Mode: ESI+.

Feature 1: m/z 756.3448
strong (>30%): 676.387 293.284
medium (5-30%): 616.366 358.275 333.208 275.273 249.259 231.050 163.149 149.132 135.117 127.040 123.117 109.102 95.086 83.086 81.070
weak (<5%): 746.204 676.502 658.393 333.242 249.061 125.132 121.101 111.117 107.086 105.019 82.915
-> Mass differences fit SO3 to 676.387. Fragments with one fitting formula: 163.149 C12H19+, 149.132 C11H17+, 135.117 C10H15+, 127.040 C6H7O3+, 123.117 C9H15+, 109.102 C8H13+, 95.086 C7H11+, 83.086 C6H11+, 81.070 C6H9+. Retention time: 374 s.

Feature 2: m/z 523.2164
strong (>30%): 523.216 [C24H36NaO11+ precursor]
medium (5-30%): 449.141 [C20H26NaO10+ loss of C4H10O] 389.120 [C18H22NaO8+ loss of C6H14O3] 329.099 [C16H18NaO6+ loss of C8H18O5] 164.130 123.118 [C9H15+] 119.085 [C9H11+]
weak (<5%): 151.832 100.878 95.086 [C7H11+] 53.065
-> C24H36NaO11+; most likely C24H36O11 as [M+Na]+. No structure assigned. A better scan would help confirm this. Estimated probability 0.81. Retention time: 377 s.

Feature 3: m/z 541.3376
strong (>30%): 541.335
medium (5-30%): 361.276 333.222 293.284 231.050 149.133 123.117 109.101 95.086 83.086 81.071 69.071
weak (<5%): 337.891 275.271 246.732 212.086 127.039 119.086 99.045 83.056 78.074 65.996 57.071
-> Mass differences fit C6H12O6 to 361.276. Fragments with one fitting formula: 149.133 C11H17+, 127.039 C6H7O3+, 123.117 C9H15+, 119.086 C9H11+, 109.101 C8H13+, 95.086 C7H11+, 83.086 C6H11+, 81.071 C6H9+, 69.071 C5H9+, 57.071 C4H9+. Retention time: 385 s.

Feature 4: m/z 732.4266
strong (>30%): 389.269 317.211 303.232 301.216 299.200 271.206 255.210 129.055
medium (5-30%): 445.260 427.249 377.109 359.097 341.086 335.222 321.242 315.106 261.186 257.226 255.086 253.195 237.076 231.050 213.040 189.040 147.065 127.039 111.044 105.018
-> Fragments with one fitting formula: 129.055 C6H9O3+, 127.039 C6H7O3+, 111.044 C6H7O2+, 105.018 C3H5O4+. Candidate ion formulas, none certain: C38H63NNaO11+ 0.08. Retention time: 392 s.

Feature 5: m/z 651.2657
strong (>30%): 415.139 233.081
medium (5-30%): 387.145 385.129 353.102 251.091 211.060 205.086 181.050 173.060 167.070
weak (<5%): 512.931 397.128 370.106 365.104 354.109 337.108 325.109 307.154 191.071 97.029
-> Candidate ion formulas, none certain: C32H43O14+ 0.84. If right, neutral C32H42O14, [M+H]+. Under C32H43O14+: assigned ions: 415.139 C22H23O8+, 397.128 C22H21O7+, 387.145 C21H23O7+, 385.129 C21H21O7+, 353.102 C20H17O6+, 307.154 C17H23O5+, 251.091 C13H15O5+, 233.081 C13H13O4+, 211.060 C10H11O5+, 205.086 C12H13O3+, 181.050 C9H9O4+, 173.060 C11H9O2+, 167.070 C9H11O3+. Retention time: 393 s.

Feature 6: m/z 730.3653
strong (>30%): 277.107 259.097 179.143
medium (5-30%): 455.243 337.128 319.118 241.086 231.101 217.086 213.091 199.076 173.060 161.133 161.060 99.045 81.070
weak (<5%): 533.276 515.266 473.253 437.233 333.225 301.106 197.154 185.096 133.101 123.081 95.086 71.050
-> Candidate ion formulas, none certain: C35H56NO15+ 0.70. If right, neutral C35H52O15, [M+NH4]+. Under C35H56NO15+: main product ions: 473.253 C27H37O7+, 337.128 C17H21O7+, 319.118 C17H19O6+, 277.107 C15H17O5+, 259.097 C15H15O4+, 241.086 C15H13O3+, 231.101 C14H15O3+, 217.086 C13H13O3+, 213.091 C14H13O2+, 199.076 C13H11O2+, 179.143 C12H19O+, 173.060 C11H9O2+, 161.133 C12H17+, 161.060 C10H9O2+, 99.045 C5H7O2+, 95.086 C7H11+, 81.070 C6H9+. Retention time: 394 s.

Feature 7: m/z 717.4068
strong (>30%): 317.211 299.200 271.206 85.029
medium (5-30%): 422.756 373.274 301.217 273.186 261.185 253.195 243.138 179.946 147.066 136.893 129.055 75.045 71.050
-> Candidate ion formulas, none certain: C36H61O14+ 0.65. If right, neutral C36H60O14, [M+H]+. Under C36H61O14+: main product ions: 373.274 C24H37O3+, 317.211 C20H29O3+, 301.217 C20H29O2+, 299.200 C20H27O2+, 273.186 C18H25O2+, 271.206 C19H27O+, 261.185 C17H25O2+, 253.195 C19H25+, 243.138 C16H19O2+, 147.066 C6H11O4+, 129.055 C6H9O3+, 85.029 C4H5O2+, 75.045 C3H7O2+, 71.050 C4H7O+. Retention time: 401 s.

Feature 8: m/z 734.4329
strong (>30%): 317.211 [C20H29O3+] 299.200 [C20H27O2+] 271.205 [C19H27O+] 261.185 [C17H25O2+] 129.055 [C6H9O3+] 85.029 [C4H5O2+]
medium (5-30%): 463.268 445.258 373.274 [C24H37O3+] 335.222 [C20H31O4+] 309.118 [C12H21O9+] 289.216 [C19H29O2+] 253.195 [C19H25+] 243.175 [C17H23O+] 215.179 [C16H23+] 147.065 [C6H11O4+] 111.044 [C6H7O2+] 83.050 [C5H7O+] 71.050 [C4H7O+]
weak (<5%): 427.249 301.216 273.097 259.169 [C17H23O2+] 255.211 255.086 127.039 81.071 [C6H9+] 75.045
-> Best ion formula, uncertain: C36H64NO14+. Estimated probability 0.56. Retention time: 407 s.

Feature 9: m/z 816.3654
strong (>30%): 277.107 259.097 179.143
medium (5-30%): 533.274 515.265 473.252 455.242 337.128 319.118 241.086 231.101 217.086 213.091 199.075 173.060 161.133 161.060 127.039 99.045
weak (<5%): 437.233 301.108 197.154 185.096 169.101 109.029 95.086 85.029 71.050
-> Fragments with one fitting formula: 161.133 C12H17+, 127.039 C6H7O3+, 99.045 C5H7O2+. Retention time: 407 s.

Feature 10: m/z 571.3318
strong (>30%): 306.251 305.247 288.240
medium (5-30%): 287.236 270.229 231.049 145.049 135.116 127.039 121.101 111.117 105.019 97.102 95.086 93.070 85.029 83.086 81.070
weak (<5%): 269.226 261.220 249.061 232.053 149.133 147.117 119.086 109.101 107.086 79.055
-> Best ion formula, uncertain: C29H48NO10+. The selected precursor is its M+1 isotope peak. Retention time: 413 s.

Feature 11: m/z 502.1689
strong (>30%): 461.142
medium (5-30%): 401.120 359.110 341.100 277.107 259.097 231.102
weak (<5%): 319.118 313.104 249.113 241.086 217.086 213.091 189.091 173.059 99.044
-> Candidate ion formulas, none certain: C18H33NO13P+ 0.28. Retention time: 425 s.

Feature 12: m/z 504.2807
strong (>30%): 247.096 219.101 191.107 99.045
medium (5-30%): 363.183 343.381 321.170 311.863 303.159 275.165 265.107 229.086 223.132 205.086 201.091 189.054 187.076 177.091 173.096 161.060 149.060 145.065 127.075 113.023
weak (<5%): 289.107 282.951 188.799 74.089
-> Fragments with one fitting formula: 127.075 C7H11O2+, 113.023 C5H5O3+, 99.045 C5H7O2+. Retention time: 430 s.

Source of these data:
Sample origin: Stokesia
MS platform: Orbitrap Fusion
Study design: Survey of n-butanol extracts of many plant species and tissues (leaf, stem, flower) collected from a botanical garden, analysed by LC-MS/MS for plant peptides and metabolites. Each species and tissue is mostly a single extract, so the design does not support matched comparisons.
Setting: botanical garden, adult live plants
Material: leaf
Title: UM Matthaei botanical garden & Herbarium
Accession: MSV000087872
